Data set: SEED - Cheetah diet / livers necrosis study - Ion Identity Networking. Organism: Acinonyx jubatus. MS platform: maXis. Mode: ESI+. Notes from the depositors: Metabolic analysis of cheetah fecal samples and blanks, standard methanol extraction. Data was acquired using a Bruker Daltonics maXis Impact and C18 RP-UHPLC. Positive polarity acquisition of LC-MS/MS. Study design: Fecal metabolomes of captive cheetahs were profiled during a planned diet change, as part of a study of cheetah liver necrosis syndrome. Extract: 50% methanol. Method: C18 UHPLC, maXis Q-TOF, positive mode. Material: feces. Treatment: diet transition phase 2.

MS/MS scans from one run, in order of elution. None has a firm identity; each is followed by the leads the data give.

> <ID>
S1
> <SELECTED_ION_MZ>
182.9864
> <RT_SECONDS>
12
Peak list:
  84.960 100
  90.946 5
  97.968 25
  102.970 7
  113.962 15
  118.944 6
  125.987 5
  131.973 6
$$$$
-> Likely inorganic or metal-containing ion. Confidence 0.80.

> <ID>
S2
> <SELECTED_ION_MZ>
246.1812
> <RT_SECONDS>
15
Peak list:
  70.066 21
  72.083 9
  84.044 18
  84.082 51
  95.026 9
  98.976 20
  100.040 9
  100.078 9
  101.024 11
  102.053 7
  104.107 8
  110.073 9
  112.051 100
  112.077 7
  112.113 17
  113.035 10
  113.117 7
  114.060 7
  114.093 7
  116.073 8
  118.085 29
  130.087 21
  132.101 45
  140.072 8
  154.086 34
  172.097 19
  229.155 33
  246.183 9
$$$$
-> Tentatively N8-succinylspermidine, NCCCNCCCCNC(=O)CCC(=O)O (C11H23N3O3, [M+H]+). Confidence 0.60.
Peaks:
- 246.183: precursor
- 229.155: C11H21N2O3+
- 172.097: C8H14NO3+
- 154.086: C8H12NO2+
- 132.101: C6H14NO2+
- 130.087: C6H12NO2+
- 118.085: C5H12NO2+
- 113.035: C4H5N2O2+
- 112.113: C7H14N+
- 112.051: C4H6N3O+
- 104.107: C5H14NO+
- 101.024: C4H5O3+
- 100.040: C4H6NO2+
- 84.082: C5H10N+
- 84.044: C4H6NO+
- 70.066: C4H8N+
Ranked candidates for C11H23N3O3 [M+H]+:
- N8-succinylspermidine, NCCCNCCCCNC(=O)CCC(=O)O (0.60)
- 4-[4-aminobutyl(3-aminopropyl)amino]-4-oxobutanoic acid, NCCCCN(CCCN)C(=O)CCC(=O)O (0.04)
- none of these (0.36)

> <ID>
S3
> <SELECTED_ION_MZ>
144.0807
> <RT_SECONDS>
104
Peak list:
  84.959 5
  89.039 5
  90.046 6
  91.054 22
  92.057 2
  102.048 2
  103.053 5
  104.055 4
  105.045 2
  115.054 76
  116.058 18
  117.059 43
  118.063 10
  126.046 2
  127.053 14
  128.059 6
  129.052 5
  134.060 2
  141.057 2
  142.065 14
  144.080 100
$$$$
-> The ion is C10H10N+. A better scan would help confirm this. Confidence 0.98.
Peaks:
- 144.080: precursor
- 127.053: C10H7+
- 115.054: C9H7+
- 91.054: C7H7+
- 89.039: C7H5+

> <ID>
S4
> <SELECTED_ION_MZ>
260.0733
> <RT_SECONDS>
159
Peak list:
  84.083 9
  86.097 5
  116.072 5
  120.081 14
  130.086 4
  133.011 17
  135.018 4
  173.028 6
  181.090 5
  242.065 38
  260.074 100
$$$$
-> Small ions: 130.086 C6H12NO2+, 120.081 C8H10N+. Commonly read as 120.081 (phenylalanine immonium), though other structures fit.

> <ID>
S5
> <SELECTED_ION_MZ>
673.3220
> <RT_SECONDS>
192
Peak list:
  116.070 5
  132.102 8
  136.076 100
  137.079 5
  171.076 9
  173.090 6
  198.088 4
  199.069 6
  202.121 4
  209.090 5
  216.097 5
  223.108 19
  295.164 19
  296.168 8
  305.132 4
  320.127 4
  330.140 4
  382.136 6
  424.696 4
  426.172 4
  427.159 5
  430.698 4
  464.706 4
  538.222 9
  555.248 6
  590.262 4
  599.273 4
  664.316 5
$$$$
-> Small ions: 171.076 C7H11N2O3+, 136.076 C8H10NO+, 132.102 C6H14NO2+. Commonly read as 136.076 (tyrosine immonium), though other structures fit.

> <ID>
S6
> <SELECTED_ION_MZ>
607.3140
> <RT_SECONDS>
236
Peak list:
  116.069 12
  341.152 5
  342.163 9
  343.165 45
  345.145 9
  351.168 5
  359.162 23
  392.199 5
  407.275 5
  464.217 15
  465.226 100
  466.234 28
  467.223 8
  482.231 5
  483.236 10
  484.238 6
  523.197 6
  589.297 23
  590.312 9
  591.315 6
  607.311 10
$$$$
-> C33H43N4O7+; most likely C33H42N4O7 as [M+H]+. No structure assigned. Class: Tetrapyrroles and derivatives. A better scan would help confirm this. Confidence 0.76.
Peaks:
- 607.311: precursor
- 482.231: C31H32NO4+
- 467.223: C31H31O4+
- 466.234: C26H32N3O5+
- 464.217: C26H30N3O5+
- 359.162: C22H21N3O2+•
- 345.145: C18H21N2O5+
- 343.165: C19H23N2O4+

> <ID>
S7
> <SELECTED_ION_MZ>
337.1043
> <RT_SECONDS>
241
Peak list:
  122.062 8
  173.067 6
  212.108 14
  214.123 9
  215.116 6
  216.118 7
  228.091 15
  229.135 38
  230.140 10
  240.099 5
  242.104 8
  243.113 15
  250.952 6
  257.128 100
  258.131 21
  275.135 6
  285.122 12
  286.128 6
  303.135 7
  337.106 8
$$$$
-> Likely siloxane background ion. A better scan would help confirm this. Confidence 0.93.

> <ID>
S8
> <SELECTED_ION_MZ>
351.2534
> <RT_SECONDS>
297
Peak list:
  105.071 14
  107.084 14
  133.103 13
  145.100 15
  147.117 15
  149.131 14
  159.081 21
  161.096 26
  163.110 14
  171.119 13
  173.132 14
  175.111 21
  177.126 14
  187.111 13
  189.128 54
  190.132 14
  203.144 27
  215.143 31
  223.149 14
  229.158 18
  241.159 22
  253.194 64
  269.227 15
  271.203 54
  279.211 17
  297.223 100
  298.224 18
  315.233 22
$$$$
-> Best ion formula, uncertain: C21H35O4+. This ion alone may not settle the call.

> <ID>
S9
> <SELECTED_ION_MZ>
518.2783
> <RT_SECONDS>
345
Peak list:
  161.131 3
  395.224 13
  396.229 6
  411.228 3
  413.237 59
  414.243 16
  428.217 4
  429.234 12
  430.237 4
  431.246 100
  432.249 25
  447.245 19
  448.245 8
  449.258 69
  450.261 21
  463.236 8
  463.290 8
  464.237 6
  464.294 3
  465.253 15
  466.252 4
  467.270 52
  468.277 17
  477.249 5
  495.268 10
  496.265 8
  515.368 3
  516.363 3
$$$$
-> Formula candidates: C25H44NO8S+ 0.30.

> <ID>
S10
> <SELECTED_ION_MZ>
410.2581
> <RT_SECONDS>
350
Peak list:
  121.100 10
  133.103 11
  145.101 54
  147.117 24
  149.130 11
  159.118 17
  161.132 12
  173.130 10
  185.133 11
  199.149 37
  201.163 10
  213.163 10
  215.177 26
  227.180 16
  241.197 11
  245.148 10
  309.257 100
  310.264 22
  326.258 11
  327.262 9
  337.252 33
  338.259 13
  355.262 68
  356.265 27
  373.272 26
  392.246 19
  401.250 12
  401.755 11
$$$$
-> Small ions: 161.132 C12H17+, 147.117 C11H15+, 145.101 C11H13+.

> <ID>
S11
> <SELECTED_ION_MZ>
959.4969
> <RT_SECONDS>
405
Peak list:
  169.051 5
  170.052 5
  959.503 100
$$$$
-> Best ion formula, uncertain: C49H76NaO17+. A better scan would help confirm this. Confidence 0.84.
Peaks:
- 959.503: precursor
- 169.051: C8H9O4+

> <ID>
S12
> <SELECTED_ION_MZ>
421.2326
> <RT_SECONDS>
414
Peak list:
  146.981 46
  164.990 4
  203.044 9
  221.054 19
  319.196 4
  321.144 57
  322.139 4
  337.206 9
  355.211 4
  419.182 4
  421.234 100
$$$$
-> Tri(butoxyethyl)phosphate, CCCCOCCOP(=O)(OCCOCCCC)OCCOCCCC or a close isomer (C18H39O7P, [M+Na]+). A better scan would help confirm this. Confidence 0.93.
Peaks:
- 421.234: precursor
- 321.144: C12H27NaO6P+
- 203.044: C6H13NaO4P+
- 146.981: C2H5NaO4P+

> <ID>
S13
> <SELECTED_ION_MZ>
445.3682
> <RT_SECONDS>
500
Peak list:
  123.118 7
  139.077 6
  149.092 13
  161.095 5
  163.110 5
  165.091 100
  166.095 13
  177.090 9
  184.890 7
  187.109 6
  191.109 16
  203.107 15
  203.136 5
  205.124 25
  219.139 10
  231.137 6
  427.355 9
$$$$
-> The ion is C29H49O3+. A better scan would help confirm this. Confidence 0.98.
Peaks:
- 231.137: C15H19O2+
- 219.139: C14H19O2+
- 203.107: C13H15O2+
- 165.091: C10H13O2+

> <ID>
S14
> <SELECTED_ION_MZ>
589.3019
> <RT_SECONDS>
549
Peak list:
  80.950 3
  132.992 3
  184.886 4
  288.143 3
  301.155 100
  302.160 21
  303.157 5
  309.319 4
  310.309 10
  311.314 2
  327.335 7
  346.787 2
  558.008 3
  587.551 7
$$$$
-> C33H41N4O6+; most likely C33H40N4O6 as [M+H]+. No structure assigned. Confidence 0.75.
Peaks:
- 301.155: C17H21N2O3+
Ranked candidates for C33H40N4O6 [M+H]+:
- CCC1=C(C)C(=Cc2[nH]c(Cc3[nH]c(C=C4NC(=O)C(CC)=C4C)c(C)c3CCC(=O)O)c(CCC(=O)O)c2C)NC1=O (0.25)
- CCC1=C(C)C(=Cc2[nH]c(Cc3[nH]c(C=C4NC(=O)C(C)=C4CC)c(C)c3CCC(=O)O)c(CCC(=O)O)c2C)NC1=O (0.20)
- CCC1=C(C)C(=O)N=C1Cc1[nH]c(Cc2[nH]c(CC3=NC(=O)C(C)=C3CC)c(C)c2CCC(=O)O)c(CCC(=O)O)c1C (0.06)
- CCC1=C(C)C(=O)NC1=Cc1[nH]c(Cc2[nH]c(CC3=NC(=O)C(C)=C3CC)c(CCC(=O)O)c2C)c(C)c1CCC(=O)O (0.04)
- none of these (0.45)

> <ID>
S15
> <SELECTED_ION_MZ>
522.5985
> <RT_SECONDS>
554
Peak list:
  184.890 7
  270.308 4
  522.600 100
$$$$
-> Best ion formula, uncertain: C36H76N+. A better scan would help confirm this.

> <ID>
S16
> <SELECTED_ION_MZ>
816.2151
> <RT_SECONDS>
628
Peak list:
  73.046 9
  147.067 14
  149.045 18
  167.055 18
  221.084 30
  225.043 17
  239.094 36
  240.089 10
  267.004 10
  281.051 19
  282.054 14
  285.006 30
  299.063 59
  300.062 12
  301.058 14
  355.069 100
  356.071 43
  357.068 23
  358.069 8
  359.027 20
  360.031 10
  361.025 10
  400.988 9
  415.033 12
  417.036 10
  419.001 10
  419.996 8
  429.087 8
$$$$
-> Small ions: 149.045 C5H9O5+, 147.067 C7H7N4+.
